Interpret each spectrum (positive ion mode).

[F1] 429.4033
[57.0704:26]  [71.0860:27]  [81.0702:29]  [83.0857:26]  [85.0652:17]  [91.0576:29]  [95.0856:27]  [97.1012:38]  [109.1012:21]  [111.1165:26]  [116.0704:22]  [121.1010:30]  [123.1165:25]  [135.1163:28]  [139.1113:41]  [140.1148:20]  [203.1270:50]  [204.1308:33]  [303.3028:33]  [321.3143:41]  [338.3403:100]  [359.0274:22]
Best ion formula, uncertain: C25H53N2O3+. A better scan would help confirm this. Estimated probability 0.75. Observed at 6.9 min.
Fragment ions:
  321.3143 C22H41O+ loss of C3H12N2O2
  139.1113 C9H15O+
  135.1163 C10H15+
  116.0704 C5H10NO2+
  111.1165 C8H15+
  109.1012 C8H13+
  97.1012 C7H13+
  95.0856 C7H11+
  85.0652 C5H9O+
  83.0857 C6H11+
  81.0702 C6H9+
  71.0860 C5H11+
  57.0704 C4H9+

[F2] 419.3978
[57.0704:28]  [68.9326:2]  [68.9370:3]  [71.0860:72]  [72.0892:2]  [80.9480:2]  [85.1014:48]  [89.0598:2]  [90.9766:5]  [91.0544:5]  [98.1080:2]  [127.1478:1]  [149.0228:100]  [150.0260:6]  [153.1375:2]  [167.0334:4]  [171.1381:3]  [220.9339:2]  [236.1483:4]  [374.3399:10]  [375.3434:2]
By mass alone: 85.1014 C6H13+, 71.0860 C5H11+, 57.0704 C4H9+. Observed at 6.8 min.

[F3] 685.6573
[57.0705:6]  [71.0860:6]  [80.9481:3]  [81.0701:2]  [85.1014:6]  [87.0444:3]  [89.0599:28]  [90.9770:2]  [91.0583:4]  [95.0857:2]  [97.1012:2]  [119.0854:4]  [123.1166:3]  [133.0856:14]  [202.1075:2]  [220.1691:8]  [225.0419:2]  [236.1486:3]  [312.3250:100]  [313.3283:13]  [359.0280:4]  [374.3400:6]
By mass alone: 133.0856 C6H13O3+, 89.0599 C4H9O2+, 85.1014 C6H13+, 71.0860 C5H11+. Possible markers: 89.0599 (polyethylene glycol unit). Observed at 6.9 min.

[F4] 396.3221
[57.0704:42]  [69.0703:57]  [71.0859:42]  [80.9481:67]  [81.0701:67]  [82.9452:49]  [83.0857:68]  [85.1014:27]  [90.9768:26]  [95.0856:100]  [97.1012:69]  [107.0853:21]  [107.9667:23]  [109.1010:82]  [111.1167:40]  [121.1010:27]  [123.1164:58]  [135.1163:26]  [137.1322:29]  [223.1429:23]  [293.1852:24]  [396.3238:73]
Best ion formula, uncertain: C25H43NNaO+. This ion alone may not settle the call. Estimated probability 0.79. Observed at 6.9 min.
Fragment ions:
  396.3238 C25H43NNaO+ (precursor)
  137.1322 C10H17+
  135.1163 C10H15+
  111.1167 C8H15+
  109.1010 C8H13+
  107.0853 C8H11+
  97.1012 C7H13+
  95.0856 C7H11+
  85.1014 C6H13+
  83.0857 C6H11+
  81.0701 C6H9+
  71.0859 C5H11+
  69.0703 C5H9+
  57.0704 C4H9+

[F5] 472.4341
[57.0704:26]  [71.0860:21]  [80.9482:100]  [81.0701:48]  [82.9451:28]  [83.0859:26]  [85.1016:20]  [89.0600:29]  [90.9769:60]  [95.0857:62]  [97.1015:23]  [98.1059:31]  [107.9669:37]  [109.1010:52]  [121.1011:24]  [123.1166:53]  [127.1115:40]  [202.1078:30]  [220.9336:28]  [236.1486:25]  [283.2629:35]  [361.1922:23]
By mass alone: 127.1115 C8H15O+, 109.1010 C8H13+, 97.1015 C7H13+, 95.0857 C7H11+, 89.0600 C4H9O2+, 85.1016 C6H13+, 83.0859 C6H11+, 81.0701 C6H9+, 71.0860 C5H11+. Possible markers: 89.0600 (polyethylene glycol unit). Observed at 6.9 min.

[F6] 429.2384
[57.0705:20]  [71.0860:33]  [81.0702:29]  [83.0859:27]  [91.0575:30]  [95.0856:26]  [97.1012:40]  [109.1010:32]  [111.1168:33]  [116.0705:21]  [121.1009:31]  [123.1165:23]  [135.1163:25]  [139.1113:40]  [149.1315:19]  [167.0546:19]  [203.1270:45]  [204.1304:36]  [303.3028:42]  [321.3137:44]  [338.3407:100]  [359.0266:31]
By mass alone: 139.1113 C9H15O+, 135.1163 C10H15+, 116.0705 C5H10NO2+, 111.1168 C8H15+, 109.1010 C8H13+, 97.1012 C7H13+, 95.0856 C7H11+, 83.0859 C6H11+, 81.0702 C6H9+, 71.0860 C5H11+. Observed at 6.9 min.

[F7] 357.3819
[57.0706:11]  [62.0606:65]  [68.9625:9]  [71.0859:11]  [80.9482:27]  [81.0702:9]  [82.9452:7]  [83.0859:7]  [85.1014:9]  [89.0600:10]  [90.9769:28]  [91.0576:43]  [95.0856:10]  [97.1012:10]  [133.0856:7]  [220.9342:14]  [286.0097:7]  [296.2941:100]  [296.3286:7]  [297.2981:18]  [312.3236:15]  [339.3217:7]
By mass alone: 133.0856 C6H13O3+, 97.1012 C7H13+, 95.0856 C7H11+, 89.0600 C4H9O2+, 85.1014 C6H13+, 83.0859 C6H11+, 81.0702 C6H9+, 71.0859 C5H11+. Observed at 6.9 min.

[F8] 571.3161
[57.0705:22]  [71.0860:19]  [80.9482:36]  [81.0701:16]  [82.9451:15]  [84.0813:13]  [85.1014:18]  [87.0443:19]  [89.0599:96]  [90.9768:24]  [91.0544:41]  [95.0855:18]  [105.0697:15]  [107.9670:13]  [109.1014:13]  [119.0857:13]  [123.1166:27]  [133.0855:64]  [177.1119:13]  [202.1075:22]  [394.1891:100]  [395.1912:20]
By mass alone: 133.0855 C6H13O3+, 119.0857 C9H11+, 109.1014 C8H13+, 105.0697 C8H9+, 95.0855 C7H11+, 91.0544 C7H7+, 89.0599 C4H9O2+, 87.0443 C4H7O2+, 85.1014 C6H13+, 84.0813 C5H10N+, 81.0701 C6H9+, 71.0860 C5H11+. Possible markers: 133.0855 (polyethylene glycol unit), 91.0544 (benzyl or tropylium), 89.0599 (polyethylene glycol unit). Observed at 6.8 min.

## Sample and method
MS platform: Q Exactive Plus
Study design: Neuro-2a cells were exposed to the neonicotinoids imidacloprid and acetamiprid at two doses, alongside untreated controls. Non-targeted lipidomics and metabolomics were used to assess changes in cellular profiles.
Run type: pooled QC
Title: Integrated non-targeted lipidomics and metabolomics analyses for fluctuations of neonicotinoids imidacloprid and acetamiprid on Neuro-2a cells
